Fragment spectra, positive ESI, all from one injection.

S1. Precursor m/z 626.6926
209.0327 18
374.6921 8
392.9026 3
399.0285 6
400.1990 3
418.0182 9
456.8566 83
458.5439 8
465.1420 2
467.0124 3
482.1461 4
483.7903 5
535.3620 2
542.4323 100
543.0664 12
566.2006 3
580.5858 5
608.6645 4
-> Likely inorganic or metal-containing ion. A better scan would help confirm this. Confidence 0.78. RT 695 s. Energy setting: 35.

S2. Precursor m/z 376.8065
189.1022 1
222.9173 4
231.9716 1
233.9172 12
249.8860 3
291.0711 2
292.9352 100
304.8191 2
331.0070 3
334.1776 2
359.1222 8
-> Likely inorganic or metal-containing ion. Confidence 0.65. RT 695 s. Energy setting: 35.

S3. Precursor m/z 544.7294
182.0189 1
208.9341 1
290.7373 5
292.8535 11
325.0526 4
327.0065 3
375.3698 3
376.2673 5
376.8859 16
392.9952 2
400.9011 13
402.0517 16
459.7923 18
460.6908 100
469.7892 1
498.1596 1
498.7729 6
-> Likely inorganic or metal-containing ion. Confidence 0.65. RT 696 s. Energy setting: 35.

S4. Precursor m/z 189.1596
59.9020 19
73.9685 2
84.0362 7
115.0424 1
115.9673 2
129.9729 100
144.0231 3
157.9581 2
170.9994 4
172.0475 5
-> Tentative composition C9H21N2O2+. Much of the strong signal is not assigned to this ion. RT 697 s. Energy setting: 35.

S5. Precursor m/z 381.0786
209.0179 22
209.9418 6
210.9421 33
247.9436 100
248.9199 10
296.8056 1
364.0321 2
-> Likely inorganic or metal-containing ion. Confidence 0.65. The spectrum may be mixed. RT 697 s. Energy setting: 35.

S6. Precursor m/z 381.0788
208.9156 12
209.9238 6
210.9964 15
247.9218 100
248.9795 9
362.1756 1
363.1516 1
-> Likely inorganic or metal-containing ion. Confidence 0.65. RT 700 s. Energy setting: 35.

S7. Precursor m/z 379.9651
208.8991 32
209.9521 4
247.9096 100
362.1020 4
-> Likely inorganic or metal-containing ion. Confidence 0.65. RT 701 s. Energy setting: 35.

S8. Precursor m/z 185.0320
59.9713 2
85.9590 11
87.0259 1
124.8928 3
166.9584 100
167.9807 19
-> Likely inorganic or metal-containing ion. Confidence 0.65. RT 704 s. Energy setting: 35.

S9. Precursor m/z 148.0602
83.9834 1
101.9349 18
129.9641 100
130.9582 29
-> Ion formula C5H10NO4+; adduct and structure open. A better scan would help confirm this. Much of the strong signal is not assigned to this ion. The spectrum may be mixed. RT 718 s. Energy setting: 35.

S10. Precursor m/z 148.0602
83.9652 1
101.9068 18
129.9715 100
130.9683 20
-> Tentative composition C5H10NO4+. Much of the strong signal is not assigned to this ion. The spectrum may be mixed. RT 719 s. Energy setting: 35.

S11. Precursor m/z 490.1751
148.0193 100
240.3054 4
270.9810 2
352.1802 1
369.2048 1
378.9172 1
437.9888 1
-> No formula scored well. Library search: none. RT 727 s. Energy setting: 35.

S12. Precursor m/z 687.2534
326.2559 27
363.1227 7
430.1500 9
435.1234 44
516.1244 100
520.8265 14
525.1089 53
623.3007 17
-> Candidate ion formulas, none certain: C22H48N4O16PS+ (score 0.23, explains 91%). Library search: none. RT 747 s. Energy setting: 35.

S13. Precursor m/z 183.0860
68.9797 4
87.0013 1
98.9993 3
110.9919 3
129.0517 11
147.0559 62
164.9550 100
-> Likely inorganic or metal-containing ion. A better scan would help confirm this. Confidence 0.78. The spectrum may be mixed. RT 754 s. Energy setting: 35.

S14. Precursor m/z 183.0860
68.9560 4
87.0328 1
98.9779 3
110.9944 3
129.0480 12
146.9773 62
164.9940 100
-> Tentative composition C6H15O6+. Much of the strong signal is not assigned to this ion. The spectrum may be mixed. RT 756 s. Energy setting: 35.

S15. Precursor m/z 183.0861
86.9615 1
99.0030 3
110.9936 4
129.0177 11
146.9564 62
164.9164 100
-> Tentative composition C6H15O6+. Much of the strong signal is not assigned to this ion. RT 778 s. Energy setting: 35.

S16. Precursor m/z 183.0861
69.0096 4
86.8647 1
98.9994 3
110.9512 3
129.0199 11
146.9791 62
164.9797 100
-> Likely inorganic or metal-containing ion. Confidence 0.80. RT 785 s. Energy setting: 35.

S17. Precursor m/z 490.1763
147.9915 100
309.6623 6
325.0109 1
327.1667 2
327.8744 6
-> Candidate ion formulas, none certain: C21H34NO8P2+ (score 0.12, explains 72%). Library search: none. RT 792 s. Energy setting: 35.

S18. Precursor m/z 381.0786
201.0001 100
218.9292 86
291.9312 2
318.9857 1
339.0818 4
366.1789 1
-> Likely inorganic or metal-containing ion. A better scan would help confirm this. Confidence 0.78. RT 799 s. Energy setting: 35.

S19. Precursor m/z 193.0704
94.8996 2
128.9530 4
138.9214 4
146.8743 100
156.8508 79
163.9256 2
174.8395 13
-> Tentative composition C7H13O6+. A better scan would help confirm this. Much of the strong signal is not assigned to this ion. RT 805 s. Energy setting: 35.

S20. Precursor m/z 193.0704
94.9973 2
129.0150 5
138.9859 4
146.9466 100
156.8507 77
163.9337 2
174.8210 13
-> Tentative composition C7H13O6+. Much of the strong signal is not assigned to this ion. RT 807 s. Energy setting: 35.

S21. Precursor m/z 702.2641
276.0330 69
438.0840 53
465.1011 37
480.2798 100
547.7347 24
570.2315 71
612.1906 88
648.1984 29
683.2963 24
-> No formula scored well. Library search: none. RT 810 s. Energy setting: 35.

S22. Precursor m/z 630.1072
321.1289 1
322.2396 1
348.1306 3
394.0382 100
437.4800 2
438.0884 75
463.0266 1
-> Candidate ion formulas, none certain: C21H29NO19P+ (score 0.11, explains 90%). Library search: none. RT 811 s. Energy setting: 35.

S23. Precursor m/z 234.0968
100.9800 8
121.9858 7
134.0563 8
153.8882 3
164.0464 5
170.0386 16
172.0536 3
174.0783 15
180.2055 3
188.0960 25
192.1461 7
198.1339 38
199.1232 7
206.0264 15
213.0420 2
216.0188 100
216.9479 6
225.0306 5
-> Tentative composition C9H16NO6+. This ion alone may not settle the call. Much of the strong signal is not assigned to this ion. RT 812 s. Energy setting: 35.

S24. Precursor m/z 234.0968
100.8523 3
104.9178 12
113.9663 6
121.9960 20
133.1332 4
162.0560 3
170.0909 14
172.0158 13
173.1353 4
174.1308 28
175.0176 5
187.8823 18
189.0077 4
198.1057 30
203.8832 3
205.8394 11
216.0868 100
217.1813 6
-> Tentative composition C9H16NO6+. This ion alone may not settle the call. Much of the strong signal is not assigned to this ion. RT 814 s. Energy setting: 35.

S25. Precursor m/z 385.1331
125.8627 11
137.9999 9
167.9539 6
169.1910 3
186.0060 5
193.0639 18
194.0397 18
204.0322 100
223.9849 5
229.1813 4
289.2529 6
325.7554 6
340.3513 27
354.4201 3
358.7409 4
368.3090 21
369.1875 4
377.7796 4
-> Candidate ion formulas, none certain: C19H21N4O3S+ (score 0.18, explains 42%). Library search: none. RT 814 s. Energy setting: 35.

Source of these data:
Listed for the study as a whole: Petroselinum crispum, blank sample
Mass spectrometer: LTQ-FT (Thermo Fisher Scientific)
Sample metadata: treatment: greenhouse grown, 34S labeled; tissue: shoot; organism: Petroselinum crispum; cultivar: Paramount
Title: LC-MS analysis of parsley
